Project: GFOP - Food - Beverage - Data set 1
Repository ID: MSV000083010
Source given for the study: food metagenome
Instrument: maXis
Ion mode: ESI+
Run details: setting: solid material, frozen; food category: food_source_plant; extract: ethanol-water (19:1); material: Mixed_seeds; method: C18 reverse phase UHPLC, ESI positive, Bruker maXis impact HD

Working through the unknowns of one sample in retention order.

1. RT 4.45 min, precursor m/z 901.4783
253.195 100 C19H25+
739.427 52 C39H63O13+
431.317 43 C27H43O4+
271.206 34 C19H27O+
397.309 33 C27H41O2+
901.479 31 C45H73O18+ precursor
740.428 27
145.049 25 C6H9O4+
287.202 23
254.198 19
415.320 19 C27H43O3+
167.106 16 C10H15O2+
432.319 15
115.076 14 C6H11O2+
595.309 13 C31H47O11+
127.038 13 C6H7O3+
85.029 12 C4H5O2+
163.060 12 C6H11O5+
129.052 12
593.365 12 C33H53O9+
283.243 12
255.210 9 C19H27+
398.315 9
272.208 8
379.297 8 C27H39O+
577.377 8
433.261 7
596.316 6
Result: [M+H-H2O]+ of C45H74O19; a weak lead is CC(CCC1(O)OC2CC3C4CC=C5CC(OC6OC(CO)C(OC7OC(CO)C(O)C(O)C7O)C(O)C6O)CCC5(C)C4CCC3(C)C2C1C)COC1OC(CO)C(O)C(O)C1O or something close to it. Confidence 0.52.
Structure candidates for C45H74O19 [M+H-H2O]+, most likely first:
CC(CCC1(O)OC2CC3C4CC=C5CC(OC6OC(CO)C(O)C(O)C6OC6OC(CO)C(O)C(O)C6O)CCC5(C)C4CCC3(C)C2C1C)COC1OC(CO)C(O)C(O)C1O: 0.04
Melongoside O, CC(CCC1(O)OC2CC3C4CC=C5CC(OC6OC(CO)C(O)C(OC7OC(CO)C(O)C(O)C7O)C6O)CCC5(C)C4CCC3(C)C2C1C)COC1OC(CO)C(O)C(O)C1O: 0.04
CC(CCC1(O)OC2CC3C4CC=C5CC(OC6OC(CO)C(OC7OC(CO)C(O)C(O)C7O)C(O)C6O)CCC5(C)C4CCC3(C)C2C1C)COC1OC(CO)C(O)C(O)C1O: 0.04
other: 0.88

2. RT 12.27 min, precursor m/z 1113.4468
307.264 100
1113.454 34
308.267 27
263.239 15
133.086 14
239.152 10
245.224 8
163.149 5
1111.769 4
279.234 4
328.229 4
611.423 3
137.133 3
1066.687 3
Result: Low-mass fragments fit 163.149 C12H19+, 133.086 C6H13O3+.

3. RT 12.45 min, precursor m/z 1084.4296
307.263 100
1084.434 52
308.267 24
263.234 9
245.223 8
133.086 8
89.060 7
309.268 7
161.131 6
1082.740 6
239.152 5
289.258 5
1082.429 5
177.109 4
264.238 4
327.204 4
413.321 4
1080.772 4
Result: Low-mass fragments fit 133.086 C6H13O3+, 89.060 C4H9O2+.

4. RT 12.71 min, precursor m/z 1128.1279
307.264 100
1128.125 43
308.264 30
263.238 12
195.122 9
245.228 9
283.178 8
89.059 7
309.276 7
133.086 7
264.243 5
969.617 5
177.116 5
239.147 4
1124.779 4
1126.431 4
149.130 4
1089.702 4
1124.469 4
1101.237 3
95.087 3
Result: Low-mass fragments fit 133.086 C6H13O3+, 89.059 C4H9O2+.

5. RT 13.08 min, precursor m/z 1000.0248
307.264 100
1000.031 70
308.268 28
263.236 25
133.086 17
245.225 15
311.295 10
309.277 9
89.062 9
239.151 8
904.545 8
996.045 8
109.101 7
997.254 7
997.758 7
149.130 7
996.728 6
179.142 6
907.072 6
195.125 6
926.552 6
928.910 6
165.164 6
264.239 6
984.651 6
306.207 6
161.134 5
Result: Low-mass fragments fit 165.164 C12H21+, 133.086 C6H13O3+, 109.101 C8H13+.

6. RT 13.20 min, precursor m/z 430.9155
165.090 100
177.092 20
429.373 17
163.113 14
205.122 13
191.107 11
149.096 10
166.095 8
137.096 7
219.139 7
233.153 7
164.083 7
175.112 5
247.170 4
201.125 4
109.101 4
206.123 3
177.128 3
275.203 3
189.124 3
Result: Likely salt cluster ion: C6H6O12Na7+. A better scan would help confirm this. Confidence 0.71.
